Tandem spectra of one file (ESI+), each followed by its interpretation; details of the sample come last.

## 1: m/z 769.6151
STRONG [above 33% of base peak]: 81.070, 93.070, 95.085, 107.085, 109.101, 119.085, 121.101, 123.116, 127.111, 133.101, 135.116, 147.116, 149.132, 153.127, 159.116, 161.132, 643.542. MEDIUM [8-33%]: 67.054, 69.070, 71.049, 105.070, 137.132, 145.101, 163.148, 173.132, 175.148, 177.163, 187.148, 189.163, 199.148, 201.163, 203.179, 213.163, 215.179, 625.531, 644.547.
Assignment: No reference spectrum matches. Formula: undetermined. Fragments with one fitting formula: 173.132 C13H17+, 163.148 C12H19+, 161.132 C12H17+, 159.116 C12H15+, 153.127 C10H17O+, 149.132 C11H17+, 147.116 C11H15+, 145.101 C11H13+, 137.132 C10H17+, 135.116 C10H15+, 133.101 C10H13+, 127.111 C8H15O+, 119.085 C9H11+, 109.101 C8H13+, 107.085 C8H11+, 105.070 C8H9+, 95.085 C7H11+, 93.070 C7H9+, 81.070 C6H9+, 71.049 C4H7O+, 69.070 C5H9+, 67.054 C5H7+. Elutes at 5.3 min.

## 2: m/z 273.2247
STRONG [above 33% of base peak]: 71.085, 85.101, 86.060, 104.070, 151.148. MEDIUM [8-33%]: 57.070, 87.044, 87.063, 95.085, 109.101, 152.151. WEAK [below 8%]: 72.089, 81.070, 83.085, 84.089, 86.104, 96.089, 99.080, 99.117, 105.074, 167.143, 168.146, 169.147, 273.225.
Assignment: Ion formula probably C15H30NO3+. The selected precursor is its M+1 isotope peak. Elutes at 5.4 min.

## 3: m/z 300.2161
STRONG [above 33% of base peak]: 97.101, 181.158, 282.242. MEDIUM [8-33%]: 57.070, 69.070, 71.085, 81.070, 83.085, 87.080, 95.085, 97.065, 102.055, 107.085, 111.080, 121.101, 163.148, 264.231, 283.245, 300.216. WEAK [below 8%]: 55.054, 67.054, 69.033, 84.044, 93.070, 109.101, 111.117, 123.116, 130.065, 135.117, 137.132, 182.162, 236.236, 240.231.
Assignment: Composition C16H30NO4+; not identified further. Elutes at 5.4 min.
Fragment ions: 55.054 C4H7+; 57.070 C4H9+; 67.054 C5H7+; 69.033 C4H5O+; 69.070 C5H9+; 71.085 C5H11+; 81.070 C6H9+; 83.085 C6H11+; 87.080 C5H11O+; 93.070 C7H9+; 95.085 C7H11+; 97.065 C6H9O+; 97.101 C7H13+; 102.055 C4H8NO2+; 107.085 C8H11+; 109.101 C8H13+; 111.080 C7H11O+; 111.117 C8H15+; 135.117 C10H15+; 137.132 C10H17+; 163.148 C12H19+; 181.158 C12H21O+; 300.216 C16H30NO4+ (precursor)

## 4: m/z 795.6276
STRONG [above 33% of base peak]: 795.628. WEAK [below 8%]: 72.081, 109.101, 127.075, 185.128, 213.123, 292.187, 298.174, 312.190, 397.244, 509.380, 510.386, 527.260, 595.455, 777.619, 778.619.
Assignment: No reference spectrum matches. Formula: undetermined. Precursor loses H2O to 777.619. Fragments with one fitting formula: 127.075 C7H11O2+, 109.101 C8H13+, 72.081 C4H10N+. Elutes at 5.4 min.

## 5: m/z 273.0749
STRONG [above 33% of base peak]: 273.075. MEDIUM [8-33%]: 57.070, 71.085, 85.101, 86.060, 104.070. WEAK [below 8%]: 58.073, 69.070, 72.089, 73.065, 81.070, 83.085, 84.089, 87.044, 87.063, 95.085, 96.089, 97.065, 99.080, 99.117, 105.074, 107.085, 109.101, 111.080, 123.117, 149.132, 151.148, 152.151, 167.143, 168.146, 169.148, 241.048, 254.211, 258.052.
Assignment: C15H13O5+; most likely C15H12O5 as [M+H]+. No structure assigned. Elutes at 5.4 min.

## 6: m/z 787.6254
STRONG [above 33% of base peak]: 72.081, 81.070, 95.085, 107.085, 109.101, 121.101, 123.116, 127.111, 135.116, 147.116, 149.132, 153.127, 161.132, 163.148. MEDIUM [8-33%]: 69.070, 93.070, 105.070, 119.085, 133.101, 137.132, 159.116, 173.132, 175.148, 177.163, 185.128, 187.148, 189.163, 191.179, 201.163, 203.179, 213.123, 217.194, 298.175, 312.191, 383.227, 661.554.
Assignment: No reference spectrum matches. Formula: undetermined. Fragments with one fitting formula: 173.132 C13H17+, 163.148 C12H19+, 161.132 C12H17+, 159.116 C12H15+, 153.127 C10H17O+, 149.132 C11H17+, 147.116 C11H15+, 137.132 C10H17+, 135.116 C10H15+, 133.101 C10H13+, 127.111 C8H15O+, 119.085 C9H11+, 109.101 C8H13+, 107.085 C8H11+, 105.070 C8H9+, 95.085 C7H11+, 93.070 C7H9+, 81.070 C6H9+, 72.081 C4H10N+, 69.070 C5H9+. Elutes at 5.5 min.

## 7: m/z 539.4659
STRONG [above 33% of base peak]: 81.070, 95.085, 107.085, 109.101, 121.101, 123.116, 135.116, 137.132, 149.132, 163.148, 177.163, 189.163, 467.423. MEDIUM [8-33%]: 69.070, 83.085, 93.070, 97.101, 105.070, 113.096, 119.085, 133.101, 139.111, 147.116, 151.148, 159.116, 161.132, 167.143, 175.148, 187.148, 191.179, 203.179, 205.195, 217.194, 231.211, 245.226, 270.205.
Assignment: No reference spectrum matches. Tentative formulas, best first: C33H63O5+ (100% of fragment height). The first would be C33H62O5 as [M+H]+. Under C33H63O5+: assigned ions: 467.423 C33H55O+, 245.226 C18H29+, 231.211 C17H27+, 217.194 C16H25+, 205.195 C15H25+, 203.179 C15H23+, 191.179 C14H23+, 189.163 C14H21+, 187.148 C14H19+, 177.163 C13H21+, 175.148 C13H19+, 167.143 C11H19O+, 163.148 C12H19+, 161.132 C12H17+, 159.116 C12H15+, 151.148 C11H19+, 149.132 C11H17+, 147.116 C11H15+, 139.111 C9H15O+, 137.132 C10H17+, 135.116 C10H15+, 133.101 C10H13+, 119.085 C9H11+, 113.096 C7H13O+, 109.101 C8H13+, 107.085 C8H11+, 105.070 C8H9+, 97.101 C7H13+, 95.085 C7H11+, 93.070 C7H9+, 83.085 C6H11+, 81.070 C6H9+, 69.070 C5H9+. Elutes at 5.5 min.

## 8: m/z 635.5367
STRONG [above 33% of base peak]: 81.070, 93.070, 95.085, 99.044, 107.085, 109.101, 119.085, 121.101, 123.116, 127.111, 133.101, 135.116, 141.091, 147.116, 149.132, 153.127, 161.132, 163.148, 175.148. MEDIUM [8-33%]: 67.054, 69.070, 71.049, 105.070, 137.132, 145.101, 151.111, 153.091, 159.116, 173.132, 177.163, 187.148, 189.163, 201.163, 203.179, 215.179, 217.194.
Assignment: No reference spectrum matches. Tentative formulas, best first: C43H71O3+ (100% of fragment height). The first would be C43H70O3 as [M+H]+. Under C43H71O3+: fragment formulas: 217.194 C16H25+, 215.179 C16H23+, 203.179 C15H23+, 201.163 C15H21+, 189.163 C14H21+, 187.148 C14H19+, 177.163 C13H21+, 175.148 C13H19+, 173.132 C13H17+, 163.148 C12H19+, 161.132 C12H17+, 159.116 C12H15+, 153.127 C10H17O+, 153.091 C9H13O2+, 151.111 C10H15O+, 149.132 C11H17+, 147.116 C11H15+, 145.101 C11H13+, 141.091 C8H13O2+, 137.132 C10H17+, 135.116 C10H15+, 133.101 C10H13+, 127.111 C8H15O+, 119.085 C9H11+, 109.101 C8H13+, 107.085 C8H11+, 105.070 C8H9+, 99.044 C5H7O2+, 95.085 C7H11+, 93.070 C7H9+, 81.070 C6H9+, 71.049 C4H7O+, 69.070 C5H9+, 67.054 C5H7+. Elutes at 5.5 min.

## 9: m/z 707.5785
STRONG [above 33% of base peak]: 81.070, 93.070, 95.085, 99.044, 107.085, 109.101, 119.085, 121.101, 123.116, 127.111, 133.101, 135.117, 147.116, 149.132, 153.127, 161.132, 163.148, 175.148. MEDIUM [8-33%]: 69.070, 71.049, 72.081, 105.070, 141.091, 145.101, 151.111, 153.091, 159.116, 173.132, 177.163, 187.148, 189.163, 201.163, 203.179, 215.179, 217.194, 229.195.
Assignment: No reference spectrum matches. Formula: undetermined. Fragments with one fitting formula: 173.132 C13H17+, 163.148 C12H19+, 161.132 C12H17+, 159.116 C12H15+, 153.127 C10H17O+, 153.091 C9H13O2+, 151.111 C10H15O+, 149.132 C11H17+, 147.116 C11H15+, 145.101 C11H13+, 141.091 C8H13O2+, 135.117 C10H15+, 133.101 C10H13+, 127.111 C8H15O+, 119.085 C9H11+, 109.101 C8H13+, 107.085 C8H11+, 105.070 C8H9+, 99.044 C5H7O2+, 95.085 C7H11+, 93.070 C7H9+, 81.070 C6H9+, 72.081 C4H10N+, 71.049 C4H7O+, 69.070 C5H9+. Elutes at 5.5 min.

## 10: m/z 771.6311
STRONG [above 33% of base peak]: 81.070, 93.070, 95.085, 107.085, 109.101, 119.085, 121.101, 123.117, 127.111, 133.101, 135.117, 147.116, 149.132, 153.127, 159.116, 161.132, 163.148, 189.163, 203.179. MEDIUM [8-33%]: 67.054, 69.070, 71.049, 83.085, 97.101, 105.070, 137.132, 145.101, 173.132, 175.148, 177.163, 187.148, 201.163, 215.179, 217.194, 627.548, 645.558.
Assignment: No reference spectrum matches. Formula: undetermined. Fragments with one fitting formula: 173.132 C13H17+, 163.148 C12H19+, 161.132 C12H17+, 159.116 C12H15+, 153.127 C10H17O+, 149.132 C11H17+, 147.116 C11H15+, 145.101 C11H13+, 137.132 C10H17+, 135.117 C10H15+, 133.101 C10H13+, 127.111 C8H15O+, 119.085 C9H11+, 109.101 C8H13+, 107.085 C8H11+, 105.070 C8H9+, 97.101 C7H13+, 95.085 C7H11+, 93.070 C7H9+, 83.085 C6H11+, 81.070 C6H9+, 71.049 C4H7O+, 69.070 C5H9+, 67.054 C5H7+. Elutes at 5.5 min.

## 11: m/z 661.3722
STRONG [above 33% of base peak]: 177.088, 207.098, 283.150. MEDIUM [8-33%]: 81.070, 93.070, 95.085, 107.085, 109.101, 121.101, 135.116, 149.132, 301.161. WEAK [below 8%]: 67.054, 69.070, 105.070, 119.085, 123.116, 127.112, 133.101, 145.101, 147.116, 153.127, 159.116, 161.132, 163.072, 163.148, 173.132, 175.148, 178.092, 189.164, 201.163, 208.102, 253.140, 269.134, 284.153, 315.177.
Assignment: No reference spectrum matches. Formula: undetermined. Fragments with one fitting formula: 161.132 C12H17+, 159.116 C12H15+, 149.132 C11H17+, 147.116 C11H15+, 135.116 C10H15+, 133.101 C10H13+, 119.085 C9H11+, 109.101 C8H13+, 107.085 C8H11+, 95.085 C7H11+, 93.070 C7H9+, 81.070 C6H9+. Elutes at 5.5 min.

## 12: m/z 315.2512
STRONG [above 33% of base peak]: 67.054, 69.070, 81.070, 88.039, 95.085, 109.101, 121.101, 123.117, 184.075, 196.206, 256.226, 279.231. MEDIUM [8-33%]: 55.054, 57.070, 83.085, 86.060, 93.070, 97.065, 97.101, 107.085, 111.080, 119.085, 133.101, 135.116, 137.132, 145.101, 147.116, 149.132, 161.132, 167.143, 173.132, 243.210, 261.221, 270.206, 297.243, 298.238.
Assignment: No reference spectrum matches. Formula: undetermined. Precursor loses 2 H2O to 279.231, 3 H2O to 261.221. Fragments with one fitting formula: 167.143 C11H19O+, 137.132 C10H17+, 111.080 C7H11O+, 109.101 C8H13+, 107.085 C8H11+, 97.101 C7H13+, 97.065 C6H9O+, 95.085 C7H11+, 93.070 C7H9+, 88.039 C3H6NO2+, 86.060 C4H8NO+, 83.085 C6H11+, 81.070 C6H9+, 69.070 C5H9+, 67.054 C5H7+, 57.070 C4H9+, 55.054 C4H7+. Elutes at 5.5 min.

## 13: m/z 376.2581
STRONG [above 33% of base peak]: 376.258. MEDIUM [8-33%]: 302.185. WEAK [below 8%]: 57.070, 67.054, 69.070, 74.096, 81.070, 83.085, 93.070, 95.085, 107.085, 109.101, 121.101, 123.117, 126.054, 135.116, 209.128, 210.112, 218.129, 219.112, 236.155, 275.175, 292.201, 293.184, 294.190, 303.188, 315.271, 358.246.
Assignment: [M+H]+ of C21H33N3O3, probably CC(C)(C)C(=O)Nc1cc(NC(=O)C(C)(C)C)cc(NC(=O)C(C)(C)C)c1. Elutes at 5.6 min.
Fragment ions: 57.070 C4H9+ (*C(C)(C)C); 67.054 C5H7+; 69.070 C5H9+; 74.096 C4H12N+; 81.070 C6H9+; 83.085 C6H11+; 93.070 C7H9+; 95.085 C7H11+; 107.085 C8H11+; 109.101 C8H13+; 126.054 C6H8NO2+; 135.116 C10H15+; 209.128 C11H17N2O2+; 210.112 C11H16NO3+; 218.129 C12H16N3O+; 219.112 C12H15N2O2+; 236.155 C18H20+•; 275.175 C16H23N2O2+ (*c1cc(NC(=O)C(C)(C)C)cc(NC(=O)C(C)(C)C)c1); 292.201 C16H26N3O2+ (*Nc1cc(NC(=O)C(C)(C)C)cc(NC(=O)C(C)(C)C)c1); 293.184 C16H25N2O3+ (C5H9N lost); 302.185 C17H24N3O2+ (C4H10O lost); 376.258 C21H34N3O3+ (precursor)
Structure candidates for C21H33N3O3 [M+H]+, most likely first: 0.74 CC(C)(C)C(=O)Nc1cc(NC(=O)C(C)(C)C)cc(NC(=O)C(C)(C)C)c1; 0.26 not listed

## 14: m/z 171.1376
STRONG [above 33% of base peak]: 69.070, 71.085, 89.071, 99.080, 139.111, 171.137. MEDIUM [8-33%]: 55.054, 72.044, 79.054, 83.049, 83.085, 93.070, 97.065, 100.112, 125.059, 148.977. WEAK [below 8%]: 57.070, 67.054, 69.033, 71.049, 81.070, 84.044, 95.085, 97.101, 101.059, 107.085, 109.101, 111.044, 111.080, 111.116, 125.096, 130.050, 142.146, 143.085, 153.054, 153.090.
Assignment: C10H19O2+; most likely C10H18O2 as [M+H]+. No structure assigned. Elutes at 5.6 min.
Fragment ions: 55.054 C4H7+; 57.070 C4H9+; 67.054 C5H7+; 69.033 C4H5O+; 69.070 C5H9+; 71.049 C4H7O+; 71.085 C5H11+; 79.054 C6H7+ (C4H12O2 lost); 81.070 C6H9+ (C4H10O2 lost); 83.049 C5H7O+ (C5H12O lost); 83.085 C6H11+ (C4H8O2 lost); 93.070 C7H9+ (C3H10O2 lost); 95.085 C7H11+ (C3H8O2 lost); 97.065 C6H9O+ (C4H10O lost); 97.101 C7H13+ (C3H6O2 lost); 99.080 C6H11O+ (C4H8O lost); 101.059 C5H9O2+ (C5H10 lost); 107.085 C8H11+ (C2H8O2 lost); 109.101 C8H13+ (C2H6O2 lost); 111.080 C7H11O+ (C3H8O lost); 111.116 C8H15+ (C2H4O2 lost); 125.096 C8H13O+ (C2H6O lost); 139.111 C9H15O+ (CH4O lost); 171.137 C10H19O2+ (precursor)

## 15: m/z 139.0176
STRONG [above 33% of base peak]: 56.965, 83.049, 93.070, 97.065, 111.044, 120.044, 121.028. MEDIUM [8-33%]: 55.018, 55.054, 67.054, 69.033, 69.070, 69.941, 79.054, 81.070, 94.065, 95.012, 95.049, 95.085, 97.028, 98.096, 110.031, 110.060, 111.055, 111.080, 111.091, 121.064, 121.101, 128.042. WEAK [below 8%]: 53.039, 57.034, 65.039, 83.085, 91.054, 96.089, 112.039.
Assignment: Probably not a sample metabolite as such: calcium adduct ion, CaC4H7N2O+. This scan alone may not settle the call. Elutes at 5.6 min.

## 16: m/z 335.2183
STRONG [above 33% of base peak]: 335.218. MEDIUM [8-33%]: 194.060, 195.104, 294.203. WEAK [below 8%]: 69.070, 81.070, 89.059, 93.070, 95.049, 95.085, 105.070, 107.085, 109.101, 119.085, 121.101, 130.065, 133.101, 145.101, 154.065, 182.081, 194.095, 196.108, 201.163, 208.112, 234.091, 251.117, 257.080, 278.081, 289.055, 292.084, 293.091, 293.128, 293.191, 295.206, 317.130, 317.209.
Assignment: Composition C18H32NaO4+; not identified further. This scan alone may not settle the call. Elutes at 5.6 min.

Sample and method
Species: Alternaria
MS platform: Q Exactive
Study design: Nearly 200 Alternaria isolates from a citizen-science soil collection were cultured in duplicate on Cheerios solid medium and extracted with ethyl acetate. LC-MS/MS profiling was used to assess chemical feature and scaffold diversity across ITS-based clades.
Time: 3 weeks
Extract: ethyl acetate
Method: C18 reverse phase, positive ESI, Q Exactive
Material: fungal culture extract
Dataset: Chemical and Genetic Fungal Diversity
